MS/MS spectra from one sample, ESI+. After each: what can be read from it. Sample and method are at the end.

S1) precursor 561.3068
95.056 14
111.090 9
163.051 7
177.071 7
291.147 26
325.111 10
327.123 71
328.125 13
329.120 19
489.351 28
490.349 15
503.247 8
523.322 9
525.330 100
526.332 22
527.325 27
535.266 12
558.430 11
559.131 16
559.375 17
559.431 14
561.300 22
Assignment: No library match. Formula: undetermined. Losses from the precursor: HCl to 525.330. Retention 364 s.

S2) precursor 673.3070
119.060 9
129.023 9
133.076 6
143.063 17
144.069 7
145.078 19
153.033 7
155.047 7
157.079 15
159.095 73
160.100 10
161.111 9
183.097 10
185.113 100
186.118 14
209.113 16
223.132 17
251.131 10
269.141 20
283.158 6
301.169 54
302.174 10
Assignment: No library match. Formula: undetermined. Fragments with one fitting formula: 133.076 C8H9N2+, 119.060 C7H7N2+. Retention 199 s.

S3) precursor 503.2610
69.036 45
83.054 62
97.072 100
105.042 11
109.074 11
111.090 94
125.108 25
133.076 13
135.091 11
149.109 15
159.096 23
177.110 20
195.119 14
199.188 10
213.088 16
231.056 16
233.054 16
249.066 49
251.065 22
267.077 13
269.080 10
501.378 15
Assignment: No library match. Formula: undetermined. Fragments with one fitting formula: 133.076 C8H9N2+, 125.108 C7H13N2+. Retention 369 s.

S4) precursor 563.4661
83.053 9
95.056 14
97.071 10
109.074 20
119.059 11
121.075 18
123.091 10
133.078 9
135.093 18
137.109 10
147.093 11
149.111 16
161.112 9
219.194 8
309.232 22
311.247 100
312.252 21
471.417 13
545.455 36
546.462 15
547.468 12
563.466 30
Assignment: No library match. Formula: undetermined. Losses from the precursor: H2O to 545.455. Fragments with one fitting formula: 123.091 C7H11N2+, 121.075 C7H9N2+. Retention 409 s.

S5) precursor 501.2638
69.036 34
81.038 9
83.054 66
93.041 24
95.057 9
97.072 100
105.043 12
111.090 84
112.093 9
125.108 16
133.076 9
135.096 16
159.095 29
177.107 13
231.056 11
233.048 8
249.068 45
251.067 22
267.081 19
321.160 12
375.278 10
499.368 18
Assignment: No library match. Formula: undetermined. Fragments with one fitting formula: 133.076 C8H9N2+, 125.108 C7H13N2+. Retention 371 s.

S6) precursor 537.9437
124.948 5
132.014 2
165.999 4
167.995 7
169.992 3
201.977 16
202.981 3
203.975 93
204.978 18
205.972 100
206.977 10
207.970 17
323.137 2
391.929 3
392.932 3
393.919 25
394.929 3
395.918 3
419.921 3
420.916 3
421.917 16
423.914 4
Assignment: Reads as inorganic or metal-containing ion. Estimated probability 0.80. Retention 166 s.

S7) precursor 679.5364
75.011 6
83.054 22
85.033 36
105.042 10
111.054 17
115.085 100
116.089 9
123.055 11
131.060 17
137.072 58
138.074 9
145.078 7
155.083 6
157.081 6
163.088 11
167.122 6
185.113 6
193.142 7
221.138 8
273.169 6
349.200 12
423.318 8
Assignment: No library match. Formula: undetermined. Fragments with one fitting formula: 131.060 C8H7N2+, 123.055 C6H7N2O+. Retention 271 s.

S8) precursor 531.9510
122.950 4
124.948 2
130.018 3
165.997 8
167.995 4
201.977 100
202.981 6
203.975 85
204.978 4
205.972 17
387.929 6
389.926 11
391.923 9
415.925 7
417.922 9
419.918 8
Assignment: Reads as inorganic or metal-containing ion. Estimated probability 0.80. Retention 165 s.

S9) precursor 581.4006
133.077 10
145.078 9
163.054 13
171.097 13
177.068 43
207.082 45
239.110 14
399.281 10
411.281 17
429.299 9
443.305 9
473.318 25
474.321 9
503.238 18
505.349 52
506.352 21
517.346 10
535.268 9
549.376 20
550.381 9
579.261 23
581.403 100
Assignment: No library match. Formula: undetermined. Retention 348 s.

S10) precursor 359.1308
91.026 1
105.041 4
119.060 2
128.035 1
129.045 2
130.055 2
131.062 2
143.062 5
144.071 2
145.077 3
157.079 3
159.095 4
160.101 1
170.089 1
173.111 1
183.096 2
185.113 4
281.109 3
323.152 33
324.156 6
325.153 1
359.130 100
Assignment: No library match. Formula: undetermined. Fragments with one fitting formula: 129.045 C8H5N2+, 119.060 C7H7N2+. Retention 198 s.

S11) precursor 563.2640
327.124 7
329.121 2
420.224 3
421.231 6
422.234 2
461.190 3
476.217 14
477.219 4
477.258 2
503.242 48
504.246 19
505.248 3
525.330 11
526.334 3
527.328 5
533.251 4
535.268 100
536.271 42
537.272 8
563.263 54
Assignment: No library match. Formula: undetermined. Losses from the precursor: CO to 535.268, C2H4O2 to 503.242. Retention 346 s.

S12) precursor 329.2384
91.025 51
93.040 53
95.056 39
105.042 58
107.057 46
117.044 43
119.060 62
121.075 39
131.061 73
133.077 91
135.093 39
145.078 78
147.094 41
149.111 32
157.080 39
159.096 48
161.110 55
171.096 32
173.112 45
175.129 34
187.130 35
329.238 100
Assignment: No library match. Formula: undetermined. Fragments with one fitting formula: 121.075 C7H9N2+, 117.044 C7H5N2+. Retention 263 s.

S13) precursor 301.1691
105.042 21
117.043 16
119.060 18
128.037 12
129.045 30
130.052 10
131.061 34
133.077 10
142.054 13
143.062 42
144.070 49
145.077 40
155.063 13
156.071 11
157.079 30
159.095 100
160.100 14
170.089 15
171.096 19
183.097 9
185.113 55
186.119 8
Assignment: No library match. Formula: undetermined. Fragments with one fitting formula: 133.077 C8H9N2+, 131.061 C8H7N2+, 129.045 C8H5N2+. Retention 196 s.

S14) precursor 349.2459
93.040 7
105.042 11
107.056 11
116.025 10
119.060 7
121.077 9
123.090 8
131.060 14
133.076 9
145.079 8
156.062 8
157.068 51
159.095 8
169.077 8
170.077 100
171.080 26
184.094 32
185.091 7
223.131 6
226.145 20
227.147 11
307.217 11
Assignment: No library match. Formula: undetermined. Fragments with one fitting formula: 133.076 C8H9N2+, 131.060 C8H7N2+. Retention 317 s.

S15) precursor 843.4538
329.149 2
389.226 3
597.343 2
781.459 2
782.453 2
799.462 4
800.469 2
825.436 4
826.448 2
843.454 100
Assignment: Likely formula C44H68O14 ([M+Na]+, ion C44H68NaO14+). This scan alone may not settle the call. Estimated probability 0.75. Retention 233 s.
Annotated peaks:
m/z 843.454 precursor
m/z 826.448 C44H67NaO13+•
m/z 825.436 C44H66NaO13+ loss of H2O
m/z 799.462 C43H68NaO12+ loss of CO2
m/z 597.343 C35H49O8+
m/z 389.226 C30H29+
Chance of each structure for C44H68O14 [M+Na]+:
C=C1C(O)C2OC3(CCC(C=CC(C)C4CC(C)=CC5(OC(CC(C)(O)C(=O)O)CCC5O)O4)O3)CCC2OC1C(O)CC(C)C1OC2(CCC1C)CC(O)CCO2, p=0.09
C=C1C(O)C2OC3(CCC(C=CC(C)C4CC(CO)=CC5(OC(CC(C)(O)C(=O)O)CCC5O)O4)O3)CCC2OC1C(O)CC(C)C1OC2(CCCCO2)CCC1C, p=0.06
other, p=0.85

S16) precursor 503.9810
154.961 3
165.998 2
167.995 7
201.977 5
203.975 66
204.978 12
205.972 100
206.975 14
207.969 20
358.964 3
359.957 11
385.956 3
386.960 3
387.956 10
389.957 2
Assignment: Reads as inorganic or metal-containing ion. Estimated probability 0.80. Retention 124 s.

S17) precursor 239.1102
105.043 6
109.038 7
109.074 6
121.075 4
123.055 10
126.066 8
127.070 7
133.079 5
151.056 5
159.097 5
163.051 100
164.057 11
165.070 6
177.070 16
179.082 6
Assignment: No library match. Formula: undetermined. Fragments with one fitting formula: 126.066 C5H8N3O+. Retention 21 s.

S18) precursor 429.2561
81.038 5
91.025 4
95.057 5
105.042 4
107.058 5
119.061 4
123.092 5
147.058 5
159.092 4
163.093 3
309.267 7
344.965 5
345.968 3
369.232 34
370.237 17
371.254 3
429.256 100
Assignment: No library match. Formula: undetermined. Fragments with one fitting formula: 159.092 C10H11N2+, 123.092 C7H11N2+, 119.061 C7H7N2+. Retention 214 s.

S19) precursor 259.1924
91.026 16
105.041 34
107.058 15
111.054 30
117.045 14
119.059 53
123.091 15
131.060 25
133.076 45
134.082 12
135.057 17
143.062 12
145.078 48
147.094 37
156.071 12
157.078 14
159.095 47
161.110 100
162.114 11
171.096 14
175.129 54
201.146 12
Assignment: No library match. Formula: undetermined. Fragments with one fitting formula: 133.076 C8H9N2+, 131.060 C8H7N2+, 117.045 C7H5N2+. Retention 247 s.

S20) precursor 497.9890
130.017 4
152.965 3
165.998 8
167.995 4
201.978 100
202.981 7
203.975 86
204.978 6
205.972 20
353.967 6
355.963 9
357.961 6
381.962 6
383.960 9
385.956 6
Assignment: Reads as inorganic or metal-containing ion. Estimated probability 0.80. Retention 121 s.

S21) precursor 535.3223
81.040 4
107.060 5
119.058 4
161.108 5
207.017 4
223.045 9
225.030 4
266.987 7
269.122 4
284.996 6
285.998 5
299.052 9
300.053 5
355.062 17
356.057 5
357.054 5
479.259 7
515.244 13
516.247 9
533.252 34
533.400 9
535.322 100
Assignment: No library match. Formula: undetermined. Losses from the precursor: C4H8 to 479.259. Fragments with one fitting formula: 161.108 C10H13N2+, 107.060 C6H7N2+. Retention 321 s.

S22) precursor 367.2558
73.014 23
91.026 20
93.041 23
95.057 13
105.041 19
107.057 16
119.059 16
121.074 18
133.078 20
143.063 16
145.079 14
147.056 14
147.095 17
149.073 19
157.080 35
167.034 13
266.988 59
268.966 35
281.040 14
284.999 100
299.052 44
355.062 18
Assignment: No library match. Formula: undetermined. Retention 305 s.

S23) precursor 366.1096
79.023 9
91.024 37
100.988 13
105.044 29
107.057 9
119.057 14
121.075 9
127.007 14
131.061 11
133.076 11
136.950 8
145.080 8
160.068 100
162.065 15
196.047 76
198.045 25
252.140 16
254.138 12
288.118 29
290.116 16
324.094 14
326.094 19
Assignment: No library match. Formula: undetermined. Fragments with one fitting formula: 133.076 C8H9N2+, 131.061 C8H7N2+. Retention 189 s.

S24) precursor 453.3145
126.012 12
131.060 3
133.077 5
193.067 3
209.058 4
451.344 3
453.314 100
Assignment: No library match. Formula: undetermined. Fragments with one fitting formula: 133.077 C8H9N2+, 131.060 C8H7N2+. Retention 329 s.

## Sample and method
Species: Moorena bouillonii
Acquired on: impact HD
Sample: setting: Solomon Islands; extract: dichloromethane-methanol (2:1); shrimp association: nonshrimp; material: cyanobacterial biomass
Title: Moorena bouillonii extracts
Accession: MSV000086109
